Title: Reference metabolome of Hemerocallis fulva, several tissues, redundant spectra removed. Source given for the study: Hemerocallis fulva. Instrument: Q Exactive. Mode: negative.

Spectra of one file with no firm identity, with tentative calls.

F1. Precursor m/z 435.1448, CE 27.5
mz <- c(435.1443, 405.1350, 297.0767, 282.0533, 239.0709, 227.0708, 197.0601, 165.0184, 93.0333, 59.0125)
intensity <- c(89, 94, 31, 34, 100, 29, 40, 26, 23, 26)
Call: [M-H]- of C25H24O7; a weak lead is COc1cc(C2Oc3cc(O)c4c(c3C2CO)CCc2cc(O)ccc2-4)cc(OC)c1O or something close to it. Estimated probability 0.50.
Possible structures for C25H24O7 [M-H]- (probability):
COc1cc(C2Oc3cc(O)c4c(c3C2CO)CCc2cc(O)ccc2-4)cc(OC)c1O 35%
COc1cc(C2Oc3cc(O)c4c(c3CC2O)CCc2cc(O)ccc2-4)cc(OC)c1O 4%
something else 61%
Assigned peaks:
197.0601 C13H9O2-
227.0708 C14H11O3-
239.0709 C15H11O3- (loss of C10H12O4)
282.0533 C16H10O5-•
297.0767 C17H13O5- (loss of C8H10O2)
405.1350 C24H21O6- (loss of CH2O)
435.1443 C25H23O7- precursor

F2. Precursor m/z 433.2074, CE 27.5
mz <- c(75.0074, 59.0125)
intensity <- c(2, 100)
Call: Composition C20H33O10-; not identified further.

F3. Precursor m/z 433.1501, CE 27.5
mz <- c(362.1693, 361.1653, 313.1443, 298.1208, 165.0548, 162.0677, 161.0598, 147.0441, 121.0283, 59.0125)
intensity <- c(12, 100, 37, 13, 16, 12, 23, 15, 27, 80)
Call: Likely formula C22H26O9 ([M-H]-, ion C22H25O9-).

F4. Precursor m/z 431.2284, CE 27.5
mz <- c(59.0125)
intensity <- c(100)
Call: Best ion formula, uncertain: C21H35O9-.

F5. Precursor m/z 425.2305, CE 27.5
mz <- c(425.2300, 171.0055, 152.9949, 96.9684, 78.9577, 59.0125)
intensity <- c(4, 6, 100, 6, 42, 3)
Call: Best ion formula, uncertain: C19H38O8P-.

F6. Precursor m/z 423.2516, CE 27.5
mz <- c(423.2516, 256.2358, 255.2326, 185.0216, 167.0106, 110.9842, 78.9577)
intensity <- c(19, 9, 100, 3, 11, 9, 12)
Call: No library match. Ranked ion formulas (unconfirmed): C20H40O7P-, score 0.40.

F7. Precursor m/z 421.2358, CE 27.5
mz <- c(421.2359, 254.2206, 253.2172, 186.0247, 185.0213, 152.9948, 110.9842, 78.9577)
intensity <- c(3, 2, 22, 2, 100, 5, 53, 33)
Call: A weak lead: LPA 17:1, C20H39O7P, [M-H]-. This spectrum alone may not be enough to confirm it. Estimated probability 0.51.
Assigned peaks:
185.0213 C4H10O6P-
253.2172 C16H29O2- (loss of C4H9O5P)
421.2359 C20H38O7P- precursor

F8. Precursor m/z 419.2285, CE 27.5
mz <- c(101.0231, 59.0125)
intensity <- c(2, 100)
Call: Best ion formula, uncertain: C20H35O9-.

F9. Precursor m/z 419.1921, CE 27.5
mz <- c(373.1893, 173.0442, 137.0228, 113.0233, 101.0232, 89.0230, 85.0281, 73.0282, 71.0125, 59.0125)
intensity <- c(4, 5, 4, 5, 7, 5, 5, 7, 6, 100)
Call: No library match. Ranked ion formulas (unconfirmed): C21H28FN4O2S-, score 0.72. The first would be C21H29FN4O2S as [M-H]-.

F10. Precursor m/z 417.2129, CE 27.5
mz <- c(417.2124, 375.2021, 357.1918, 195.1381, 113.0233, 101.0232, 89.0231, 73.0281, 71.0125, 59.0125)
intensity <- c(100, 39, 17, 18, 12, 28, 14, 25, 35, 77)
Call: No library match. Formula: undetermined. Precursor loses C2H2O to 375.2021, C2H4O2 to 357.1918.

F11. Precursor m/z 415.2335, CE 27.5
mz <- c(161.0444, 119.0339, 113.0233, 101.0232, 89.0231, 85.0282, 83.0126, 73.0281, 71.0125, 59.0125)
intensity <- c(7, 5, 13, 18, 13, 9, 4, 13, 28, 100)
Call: Best ion formula, uncertain: C21H35O8-. This spectrum alone may not be enough to confirm it.

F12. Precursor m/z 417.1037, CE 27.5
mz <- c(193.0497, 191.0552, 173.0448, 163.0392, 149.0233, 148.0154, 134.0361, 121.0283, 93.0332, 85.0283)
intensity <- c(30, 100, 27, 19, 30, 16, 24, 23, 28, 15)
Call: Reads as magnesium adduct ion (MgC16H24NO8Cl-). Estimated probability 0.55.

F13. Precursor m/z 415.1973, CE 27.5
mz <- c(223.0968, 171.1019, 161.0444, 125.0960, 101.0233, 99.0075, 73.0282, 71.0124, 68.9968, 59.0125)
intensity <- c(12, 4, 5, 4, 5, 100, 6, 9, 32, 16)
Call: Best ion formula, uncertain: C20H31O9-.

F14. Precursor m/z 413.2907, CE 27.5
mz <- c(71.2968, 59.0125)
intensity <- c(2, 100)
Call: Likely formula C23H42O6 ([M-H]-, ion C23H41O6-).

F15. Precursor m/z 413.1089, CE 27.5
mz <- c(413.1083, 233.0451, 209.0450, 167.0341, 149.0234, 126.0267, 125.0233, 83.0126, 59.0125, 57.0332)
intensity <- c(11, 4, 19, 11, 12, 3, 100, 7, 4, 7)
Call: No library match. Ranked ion formulas (unconfirmed): C20H18FN4O3S-, score 0.88. The first would be C20H19FN4O3S as [M-H]-. If C20H18FN4O3S-: fragments: 233.0451 C13H10FOS-, 209.0450 C11H10FOS-, 167.0341 C9H8FS-.

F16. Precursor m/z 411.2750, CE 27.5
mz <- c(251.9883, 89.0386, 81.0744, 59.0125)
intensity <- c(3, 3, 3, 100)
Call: Likely formula C23H40O6 ([M-H]-, ion C23H39O6-).

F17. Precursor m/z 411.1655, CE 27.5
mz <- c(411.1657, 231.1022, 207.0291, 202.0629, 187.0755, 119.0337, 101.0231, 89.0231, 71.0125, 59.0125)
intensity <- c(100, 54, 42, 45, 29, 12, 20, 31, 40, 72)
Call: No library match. Formula: undetermined. Precursor loses C6H12O6 to 231.1022.

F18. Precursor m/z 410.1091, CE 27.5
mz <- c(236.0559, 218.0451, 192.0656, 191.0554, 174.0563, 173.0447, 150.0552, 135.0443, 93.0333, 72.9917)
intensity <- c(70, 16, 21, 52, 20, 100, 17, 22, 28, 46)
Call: Likely formula C18H21NO10 ([M-H]-, ion C18H20NO10-).

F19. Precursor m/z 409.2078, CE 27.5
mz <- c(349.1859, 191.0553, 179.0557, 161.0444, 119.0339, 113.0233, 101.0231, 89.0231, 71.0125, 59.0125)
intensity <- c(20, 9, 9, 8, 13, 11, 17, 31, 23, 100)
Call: Best ion formula, uncertain: C18H33O10-. This spectrum alone may not be enough to confirm it.

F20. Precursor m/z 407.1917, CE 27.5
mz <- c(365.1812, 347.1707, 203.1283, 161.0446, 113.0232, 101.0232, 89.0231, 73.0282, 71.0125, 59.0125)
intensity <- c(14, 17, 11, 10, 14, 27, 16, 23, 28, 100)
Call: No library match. Formula: undetermined. Precursor loses C2H2O to 365.1812, C2H4O2 to 347.1707.

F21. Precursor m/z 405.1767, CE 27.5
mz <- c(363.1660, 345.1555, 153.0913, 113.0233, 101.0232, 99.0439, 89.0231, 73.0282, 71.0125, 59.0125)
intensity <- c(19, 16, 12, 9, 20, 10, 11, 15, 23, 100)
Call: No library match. Formula: undetermined. Precursor loses C2H2O to 363.1660, C2H4O2 to 345.1555.

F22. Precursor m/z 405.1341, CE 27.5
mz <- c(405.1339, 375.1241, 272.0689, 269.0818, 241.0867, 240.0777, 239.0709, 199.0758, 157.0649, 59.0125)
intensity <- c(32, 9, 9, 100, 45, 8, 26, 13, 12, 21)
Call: Likely formula C24H22O6 ([M-H]-, ion C24H21O6-). Estimated probability 0.79.
Assigned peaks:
199.0758 C13H11O2-
239.0709 C15H11O3- (loss of C9H10O3)
241.0867 C15H13O3- (loss of C9H8O3)
269.0818 C16H13O4- (loss of C8H8O2)
375.1241 C23H19O5- (loss of CH2O)
405.1339 C24H21O6- precursor

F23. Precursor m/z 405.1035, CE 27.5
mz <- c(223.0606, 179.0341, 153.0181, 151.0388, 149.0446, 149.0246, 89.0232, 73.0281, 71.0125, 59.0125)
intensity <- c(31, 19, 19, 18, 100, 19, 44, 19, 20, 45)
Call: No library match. Formula: undetermined.

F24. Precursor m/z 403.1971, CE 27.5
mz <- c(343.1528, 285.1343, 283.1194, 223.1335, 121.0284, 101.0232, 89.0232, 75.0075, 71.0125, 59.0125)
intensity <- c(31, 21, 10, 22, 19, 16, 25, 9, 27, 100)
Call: Best ion formula, uncertain: C19H31O9-.

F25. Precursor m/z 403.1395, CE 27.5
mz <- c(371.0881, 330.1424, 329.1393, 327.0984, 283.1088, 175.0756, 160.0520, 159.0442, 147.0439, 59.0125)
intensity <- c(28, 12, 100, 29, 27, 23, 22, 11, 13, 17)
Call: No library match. Formula: undetermined. Precursor loses C2H2O3 to 329.1393.

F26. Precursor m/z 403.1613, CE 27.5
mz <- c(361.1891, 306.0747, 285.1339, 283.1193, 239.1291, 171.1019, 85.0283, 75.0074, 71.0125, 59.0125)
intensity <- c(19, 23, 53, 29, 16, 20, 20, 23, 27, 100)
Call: Best ion formula, uncertain: C18H27O10-.

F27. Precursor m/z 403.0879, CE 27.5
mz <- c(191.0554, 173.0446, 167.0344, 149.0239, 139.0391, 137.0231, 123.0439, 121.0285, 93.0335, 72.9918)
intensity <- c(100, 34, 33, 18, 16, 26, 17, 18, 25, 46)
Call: Likely formula C16H20O12 ([M-H]-, ion C16H19O12-).

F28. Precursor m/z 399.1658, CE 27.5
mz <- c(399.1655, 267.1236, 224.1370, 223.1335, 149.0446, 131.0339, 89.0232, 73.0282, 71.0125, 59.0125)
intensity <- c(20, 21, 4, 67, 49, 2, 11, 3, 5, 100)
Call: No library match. Formula: undetermined. Precursor loses C5H8O4 to 267.1236, C6H8O6 to 223.1335.

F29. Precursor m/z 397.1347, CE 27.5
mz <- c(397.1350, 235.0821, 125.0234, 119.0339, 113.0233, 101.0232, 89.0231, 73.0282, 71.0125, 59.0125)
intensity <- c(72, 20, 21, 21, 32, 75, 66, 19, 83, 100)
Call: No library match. Formula: undetermined. Precursor loses C6H10O5 to 235.0821, C12H20O10 to 73.0282.

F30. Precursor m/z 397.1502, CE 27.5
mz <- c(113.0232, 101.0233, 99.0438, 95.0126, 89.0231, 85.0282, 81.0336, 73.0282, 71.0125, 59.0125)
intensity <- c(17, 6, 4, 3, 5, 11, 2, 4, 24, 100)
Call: Best ion formula, uncertain: C19H25O9-.
